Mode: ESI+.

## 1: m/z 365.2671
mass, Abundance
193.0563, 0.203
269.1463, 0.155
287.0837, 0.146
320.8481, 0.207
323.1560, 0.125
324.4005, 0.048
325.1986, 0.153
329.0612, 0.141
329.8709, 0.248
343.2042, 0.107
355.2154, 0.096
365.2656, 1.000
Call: Ion formula probably C20H38NaO4+. Another ion of the same compound would help confirm this. Much of the strong signal is not assigned to this ion. It comes off at 422 s.

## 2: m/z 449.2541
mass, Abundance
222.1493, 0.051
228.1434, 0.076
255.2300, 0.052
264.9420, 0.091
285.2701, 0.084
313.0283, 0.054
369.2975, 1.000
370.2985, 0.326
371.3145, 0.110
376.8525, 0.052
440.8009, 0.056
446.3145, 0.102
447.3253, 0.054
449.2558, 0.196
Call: Ion formula probably C20H42NaO7S+. It comes off at 422 s.
Possible structures for C20H42O7S [M+Na]+ (probability): 0.44 2-[2-(2-tetradecoxyethoxy)ethoxy]ethyl hydrogen sulfate, CCCCCCCCCCCCCCOCCOCCOCCOS(=O)(=O)O; 0.56 other
Peak formulas, by exact mass: 449.2558 C20H42NaO7S+ precursor; 369.2975 C20H42NaO4+; 255.2300 C16H31O2+

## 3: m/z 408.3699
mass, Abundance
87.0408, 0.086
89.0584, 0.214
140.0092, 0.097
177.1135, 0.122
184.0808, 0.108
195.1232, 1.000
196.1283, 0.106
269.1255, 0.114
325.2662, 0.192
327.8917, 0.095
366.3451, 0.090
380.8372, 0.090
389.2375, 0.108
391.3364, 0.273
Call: Ion formula probably C22H50NO5+. It comes off at 439 s.
Possible structures for C22H46O5 [M+NH4]+ (probability): 0.44 2-[2-[2-(2-tetradecoxyethoxy)ethoxy]ethoxy]ethanol, CCCCCCCCCCCCCCOCCOCCOCCOCCO; 0.56 other
Peak formulas, by exact mass: 195.1232 C8H19O5+

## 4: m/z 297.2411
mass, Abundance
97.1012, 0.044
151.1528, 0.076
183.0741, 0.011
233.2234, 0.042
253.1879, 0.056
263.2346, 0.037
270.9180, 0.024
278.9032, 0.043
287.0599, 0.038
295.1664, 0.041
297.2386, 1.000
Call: Losses from the precursor: CH2O2 + H2O to 233.2234. Small ions: 97.1012 C7H13+. No confident formula. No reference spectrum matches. It comes off at 396 s.

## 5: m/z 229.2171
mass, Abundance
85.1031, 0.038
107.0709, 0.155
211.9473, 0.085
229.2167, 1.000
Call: Ion formula probably C14H29O2+. This scan alone may not settle the call. It comes off at 420 s.

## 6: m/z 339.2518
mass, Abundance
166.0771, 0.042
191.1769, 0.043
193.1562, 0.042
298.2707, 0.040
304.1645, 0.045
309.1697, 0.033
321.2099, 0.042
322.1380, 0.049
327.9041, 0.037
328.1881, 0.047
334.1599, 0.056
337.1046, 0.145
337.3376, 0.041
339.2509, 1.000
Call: Ion formula C18H36NaO4+; adduct and structure open. Another ion of the same compound would help confirm this. It comes off at 405 s.

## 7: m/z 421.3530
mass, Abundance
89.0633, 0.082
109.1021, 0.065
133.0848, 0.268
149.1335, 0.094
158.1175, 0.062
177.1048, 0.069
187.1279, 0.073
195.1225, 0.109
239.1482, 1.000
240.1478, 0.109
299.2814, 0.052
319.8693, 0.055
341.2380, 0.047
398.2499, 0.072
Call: Likely formula C23H48O6 ([M+H]+, ion C23H49O6+). This scan alone may not settle the call. It comes off at 417 s.
Possible structures for C23H48O6 [M+H]+ (probability): 0.41 2-[2-[2-[2-(2-tridecoxyethoxy)ethoxy]ethoxy]ethoxy]ethanol, CCCCCCCCCCCCCOCCOCCOCCOCCOCCO; 0.03 CC(C)CC(C)CC(C)CC(C)COCCOCCOCCOCCOCCO; 0.03 CC(C)CC(C)CCCC(C)CCOCCOCCOCCOCCOCCO; 0.53 other
Peak formulas, by exact mass: 239.1482 C10H23O6+; 195.1225 C8H19O5+; 149.1335 C11H17+; 109.1021 C8H13+

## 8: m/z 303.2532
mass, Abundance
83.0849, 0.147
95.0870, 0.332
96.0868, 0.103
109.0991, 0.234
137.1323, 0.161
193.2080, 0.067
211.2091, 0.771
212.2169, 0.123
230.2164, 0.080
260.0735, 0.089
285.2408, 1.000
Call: Tentatively the lipid MG 14:0 (C17H34O4, [M+H]+). This scan alone may not settle the call. It comes off at 386 s.
Peak formulas, by exact mass: 285.2408 C17H33O3+; 137.1323 C10H17+; 95.0870 C7H11+; 83.0849 C6H11+

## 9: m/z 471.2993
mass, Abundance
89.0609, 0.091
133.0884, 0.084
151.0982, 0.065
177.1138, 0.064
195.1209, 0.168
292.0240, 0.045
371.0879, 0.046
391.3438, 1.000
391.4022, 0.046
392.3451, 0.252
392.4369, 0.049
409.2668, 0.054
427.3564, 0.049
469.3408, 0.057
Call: Tentatively CCCCCCCCCCCCCCOCCOCCOCCOCCOS(=O)(=O)O or a related isomer (C22H46O8S, [M+H]+). This scan alone may not settle the call. It comes off at 423 s.
Possible structures for C22H46O8S [M+H]+ (probability): 0.66 CCCCCCCCCCCCCCOCCOCCOCCOCCOS(=O)(=O)O; 0.34 other
Peak formulas, by exact mass: 409.2668 C20H41O6S+; 391.3438 C22H47O5+; 177.1138 C8H17O4+; 151.0982 C6H15O4+; 89.0609 C4H9O2+

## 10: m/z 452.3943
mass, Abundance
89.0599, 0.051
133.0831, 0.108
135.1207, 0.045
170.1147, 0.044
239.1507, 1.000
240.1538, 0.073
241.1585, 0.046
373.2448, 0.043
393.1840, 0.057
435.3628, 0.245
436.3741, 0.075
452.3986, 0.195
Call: Likely formula C24H50O6 ([M+NH4]+, ion C24H54NO6+). This scan alone may not settle the call. It comes off at 437 s.
Possible structures for C24H50O6 [M+NH4]+ (probability): 0.47 CCCCCCCCCCCCCCOCCOCCOCCOCCOCCO; 0.53 other
Peak formulas, by exact mass: 452.3986 C24H54NO6+ precursor; 239.1507 C10H23O6+

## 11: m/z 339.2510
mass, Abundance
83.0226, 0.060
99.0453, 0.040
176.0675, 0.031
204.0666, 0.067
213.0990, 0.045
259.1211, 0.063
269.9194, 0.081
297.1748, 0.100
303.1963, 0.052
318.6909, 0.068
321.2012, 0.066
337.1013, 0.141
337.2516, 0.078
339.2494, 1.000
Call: Ion formula C18H36NaO4+; adduct and structure open. Another ion of the same compound would help confirm this. It comes off at 414 s.

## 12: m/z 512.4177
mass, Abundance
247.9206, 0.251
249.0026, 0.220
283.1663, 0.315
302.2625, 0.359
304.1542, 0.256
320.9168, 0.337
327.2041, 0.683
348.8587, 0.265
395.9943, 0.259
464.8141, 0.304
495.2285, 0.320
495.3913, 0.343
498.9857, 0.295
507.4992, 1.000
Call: Ion formula probably C26H58NO8+. This scan alone may not settle the call. Much of the strong signal is not assigned to this ion. It comes off at 394 s.

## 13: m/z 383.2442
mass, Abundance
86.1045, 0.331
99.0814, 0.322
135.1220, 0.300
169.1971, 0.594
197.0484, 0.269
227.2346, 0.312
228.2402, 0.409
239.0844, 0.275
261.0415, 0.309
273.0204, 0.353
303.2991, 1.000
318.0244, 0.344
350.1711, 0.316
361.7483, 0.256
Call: Small ions: 169.1971 C12H25+. No confident formula. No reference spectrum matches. It comes off at 390 s.

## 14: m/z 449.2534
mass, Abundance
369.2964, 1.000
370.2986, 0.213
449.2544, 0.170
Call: Likely 2-[2-(2-tetradecoxyethoxy)ethoxy]ethyl hydrogen sulfate, CCCCCCCCCCCCCCOCCOCCOCCOS(=O)(=O)O or a close isomer (C20H42O7S, [M+Na]+). It comes off at 419 s.
Possible structures for C20H42O7S [M+Na]+ (probability): 0.78 2-[2-(2-tetradecoxyethoxy)ethoxy]ethyl hydrogen sulfate, CCCCCCCCCCCCCCOCCOCCOCCOS(=O)(=O)O; 0.22 other
Peak formulas, by exact mass: 449.2544 C20H42NaO7S+ precursor; 369.2964 C20H42NaO4+

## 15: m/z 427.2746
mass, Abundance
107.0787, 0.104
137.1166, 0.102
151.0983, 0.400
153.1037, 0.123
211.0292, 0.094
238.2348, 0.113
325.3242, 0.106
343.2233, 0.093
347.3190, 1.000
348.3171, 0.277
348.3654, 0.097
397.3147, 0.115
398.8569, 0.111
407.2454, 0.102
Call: Tentatively 2-[2-(2-tetradecoxyethoxy)ethoxy]ethyl hydrogen sulfate, CCCCCCCCCCCCCCOCCOCCOCCOS(=O)(=O)O or a related isomer (C20H42O7S, [M+H]+). Likely class: Organic sulfuric acids and derivatives. This scan alone may not settle the call. It comes off at 422 s.
Possible structures for C20H42O7S [M+H]+ (probability): 0.58 2-[2-(2-tetradecoxyethoxy)ethoxy]ethyl hydrogen sulfate, CCCCCCCCCCCCCCOCCOCCOCCOS(=O)(=O)O; 0.42 other
Peak formulas, by exact mass: 347.3190 C20H43O4+; 211.0292 C6H11O6S+; 151.0983 C6H15O4+

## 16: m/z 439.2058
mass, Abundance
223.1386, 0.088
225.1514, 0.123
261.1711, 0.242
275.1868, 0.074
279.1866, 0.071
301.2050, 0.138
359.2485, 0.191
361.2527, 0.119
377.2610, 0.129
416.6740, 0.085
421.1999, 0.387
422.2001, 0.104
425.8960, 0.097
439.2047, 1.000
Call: Losses from the precursor: SO3 to 359.2485. Tentative formulas, best first: C25H31N2O3S+ (score 0.08, explains 72%). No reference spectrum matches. It comes off at 391 s.

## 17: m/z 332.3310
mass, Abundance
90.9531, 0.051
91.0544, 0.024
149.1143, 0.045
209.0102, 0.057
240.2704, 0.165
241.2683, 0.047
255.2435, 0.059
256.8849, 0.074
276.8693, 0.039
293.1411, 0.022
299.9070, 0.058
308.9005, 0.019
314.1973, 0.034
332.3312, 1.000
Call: Likely Benzyl-dimethyl-tetradecylammonium, CCCCCCCCCCCCCC[N+](C)(C)Cc1ccccc1 or a close isomer (C23H42N, [M]+). It comes off at 382 s.

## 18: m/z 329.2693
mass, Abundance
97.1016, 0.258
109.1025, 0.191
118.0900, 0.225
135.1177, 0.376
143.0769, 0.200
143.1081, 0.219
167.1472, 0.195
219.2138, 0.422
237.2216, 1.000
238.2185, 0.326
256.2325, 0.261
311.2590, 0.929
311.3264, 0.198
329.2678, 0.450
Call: Tentatively the lipid MG 16:1 (C19H36O4, [M+H]+). It comes off at 403 s.

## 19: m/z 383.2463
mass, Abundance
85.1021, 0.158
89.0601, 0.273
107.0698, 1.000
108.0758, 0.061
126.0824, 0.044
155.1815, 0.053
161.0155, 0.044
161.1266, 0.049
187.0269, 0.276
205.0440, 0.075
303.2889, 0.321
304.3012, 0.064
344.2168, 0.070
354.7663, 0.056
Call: Likely 2-(2-tetradecoxyethoxy)ethyl hydrogen sulfate, CCCCCCCCCCCCCCOCCOCCOS(=O)(=O)O or a close isomer (C18H38O6S, [M+H]+). It comes off at 410 s.
Possible structures for C18H38O6S [M+H]+ (probability): 0.72 2-(2-tetradecoxyethoxy)ethyl hydrogen sulfate, CCCCCCCCCCCCCCOCCOCCOS(=O)(=O)O; 0.28 other
Peak formulas, by exact mass: 303.2889 C18H39O3+; 187.0269 C4H11O6S+; 155.1815 C11H23+; 107.0698 C4H11O3+; 89.0601 C4H9O2+; 85.1021 C6H13+

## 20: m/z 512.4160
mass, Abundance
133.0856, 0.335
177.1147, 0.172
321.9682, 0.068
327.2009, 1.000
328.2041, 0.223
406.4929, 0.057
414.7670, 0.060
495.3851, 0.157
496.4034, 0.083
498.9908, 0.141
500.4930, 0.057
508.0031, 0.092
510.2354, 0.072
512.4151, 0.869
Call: Likely formula C26H54O8 ([M+NH4]+, ion C26H58NO8+). It comes off at 393 s.
Possible structures for C26H54O8 [M+NH4]+ (probability): 0.43 Dodecylheptaglycol, CCCCCCCCCCCCOCCOCCOCCOCCOCCOCCOCCO; 0.03 CCCCCCOCCOCCOCCOCCOCCOCCOCCOCCCCCC; 0.54 other
Peak formulas, by exact mass: 512.4151 C26H58NO8+ precursor; 495.3851 C26H55O8+; 327.2009 C14H31O8+; 133.0856 C6H13O3+

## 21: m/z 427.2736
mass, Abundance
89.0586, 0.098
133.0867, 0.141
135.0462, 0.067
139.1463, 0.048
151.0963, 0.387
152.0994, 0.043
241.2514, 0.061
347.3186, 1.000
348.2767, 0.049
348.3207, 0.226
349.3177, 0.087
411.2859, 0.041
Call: Tentatively 2-[2-(2-tetradecoxyethoxy)ethoxy]ethyl hydrogen sulfate, CCCCCCCCCCCCCCOCCOCCOCCOS(=O)(=O)O or a related isomer (C20H42O7S, [M+H]+). Likely class: Organic sulfuric acids and derivatives. This scan alone may not settle the call. It comes off at 419 s.
Possible structures for C20H42O7S [M+H]+ (probability): 0.58 2-[2-(2-tetradecoxyethoxy)ethoxy]ethyl hydrogen sulfate, CCCCCCCCCCCCCCOCCOCCOCCOS(=O)(=O)O; 0.42 other
Peak formulas, by exact mass: 347.3186 C20H43O4+; 241.2514 C16H33O+; 151.0963 C6H15O4+; 135.0462 C5H11O2S+; 133.0867 C6H13O3+; 89.0586 C4H9O2+

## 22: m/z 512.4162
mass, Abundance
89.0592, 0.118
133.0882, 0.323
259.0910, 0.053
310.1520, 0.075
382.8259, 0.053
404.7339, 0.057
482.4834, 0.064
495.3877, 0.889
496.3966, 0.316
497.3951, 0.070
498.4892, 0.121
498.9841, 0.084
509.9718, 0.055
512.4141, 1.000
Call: Ion formula C26H58NO8+; adduct and structure open. This scan alone may not settle the call. It comes off at 399 s.
Peak formulas, by exact mass: 512.4141 C26H58NO8+ precursor; 495.3877 C26H55O8+; 89.0592 C4H9O2+

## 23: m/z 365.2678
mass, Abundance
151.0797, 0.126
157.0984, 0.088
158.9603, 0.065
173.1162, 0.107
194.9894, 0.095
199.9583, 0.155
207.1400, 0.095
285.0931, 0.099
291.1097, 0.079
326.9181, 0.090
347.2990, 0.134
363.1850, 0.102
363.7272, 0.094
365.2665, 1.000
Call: Ion formula probably C20H38NaO4+. Another ion of the same compound would help confirm this. It comes off at 423 s.

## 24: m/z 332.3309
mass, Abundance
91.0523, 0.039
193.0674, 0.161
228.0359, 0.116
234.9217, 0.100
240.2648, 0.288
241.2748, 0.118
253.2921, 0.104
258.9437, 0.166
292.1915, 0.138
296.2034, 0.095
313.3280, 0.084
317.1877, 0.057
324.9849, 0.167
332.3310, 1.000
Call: Ion formula probably C23H42N+. It comes off at 384 s.

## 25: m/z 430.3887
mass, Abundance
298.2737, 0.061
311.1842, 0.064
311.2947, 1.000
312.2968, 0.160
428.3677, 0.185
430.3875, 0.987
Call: Ion formula probably C25H52NO4+. This scan alone may not settle the call. It comes off at 404 s.
Peak formulas, by exact mass: 430.3875 C25H52NO4+ precursor; 311.2947 C20H39O2+; 298.2737 C18H36NO2+

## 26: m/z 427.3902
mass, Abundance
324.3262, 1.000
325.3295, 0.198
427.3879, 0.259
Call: Tentatively carboxymethyl-dimethyl-[3-(octadecanoylamino)propyl]azanium, CCCCCCCCCCCCCCCCCC(=O)NCCC[N+](C)(C)CC(=O)[O-] or a related isomer (C25H50N2O3, [M+H]+). It comes off at 388 s.
Possible structures for C25H50N2O3 [M+H]+ (probability): 0.69 carboxymethyl-dimethyl-[3-(octadecanoylamino)propyl]azanium, CCCCCCCCCCCCCCCCCC(=O)NCCC[N+](C)(C)CC(=O)[O-]; 0.06 CC(C)CCCCCCCCCCCCCCC(=O)NCCC[N+](C)(C)CC(=O)[O-]; 0.25 other
Peak formulas, by exact mass: 427.3879 C25H51N2O3+ precursor; 324.3262 C21H42NO+

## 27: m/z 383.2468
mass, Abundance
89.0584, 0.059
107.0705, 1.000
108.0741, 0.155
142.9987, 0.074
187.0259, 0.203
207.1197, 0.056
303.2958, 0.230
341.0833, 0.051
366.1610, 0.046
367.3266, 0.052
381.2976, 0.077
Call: Likely formula C18H38O6S ([M+H]+, ion C18H39O6S+). Another ion of the same compound would help confirm this. It comes off at 412 s.
Peak formulas, by exact mass: 207.1197 C13H19S+; 107.0705 C4H11O3+; 89.0584 C4H9O2+

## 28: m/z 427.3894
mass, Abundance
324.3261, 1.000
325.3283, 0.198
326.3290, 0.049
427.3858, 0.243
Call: Tentatively carboxymethyl-dimethyl-[3-(octadecanoylamino)propyl]azanium, CCCCCCCCCCCCCCCCCC(=O)NCCC[N+](C)(C)CC(=O)[O-] or a related isomer (C25H50N2O3, [M+H]+). It comes off at 389 s.
Possible structures for C25H50N2O3 [M+H]+ (probability): 0.67 carboxymethyl-dimethyl-[3-(octadecanoylamino)propyl]azanium, CCCCCCCCCCCCCCCCCC(=O)NCCC[N+](C)(C)CC(=O)[O-]; 0.06 CC(C)CCCCCCCCCCCCCCC(=O)NCCC[N+](C)(C)CC(=O)[O-]; 0.27 other
Peak formulas, by exact mass: 427.3858 C25H51N2O3+ precursor; 324.3261 C21H42NO+

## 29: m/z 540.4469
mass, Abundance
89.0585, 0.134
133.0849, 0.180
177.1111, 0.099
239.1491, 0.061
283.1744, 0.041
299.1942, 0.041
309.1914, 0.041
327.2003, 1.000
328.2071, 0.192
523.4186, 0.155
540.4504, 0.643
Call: Likely formula C28H58O8 ([M+NH4]+, ion C28H62NO8+). It comes off at 434 s.
Possible structures for C28H58O8 [M+NH4]+ (probability): 0.10 CCCCCCCCCCCCCCOCCOCCOCCOCCOCCOCCOCCO; 0.04 CCCCCCCCCCCCC(C)OCCOCCOCCOCCOCCOCCOCCO (in silico); 0.86 other
Peak formulas, by exact mass: 540.4504 C28H62NO8+ precursor; 523.4186 C28H59O8+; 327.2003 C14H31O8+; 283.1744 C12H27O7+; 239.1491 C10H23O6+

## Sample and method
Species: Homo sapiens
Mass spectrometer: maXis
Preparation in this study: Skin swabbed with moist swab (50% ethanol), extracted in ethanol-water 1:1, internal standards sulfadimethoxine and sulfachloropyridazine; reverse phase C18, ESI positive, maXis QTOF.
Material: facial skin swab
Method: C18 reverse phase, ESI positive, maXis
Extract: ethanol-water 1:1
Clinical group: healthy
Data set: Shiseido skin samples
MassIVE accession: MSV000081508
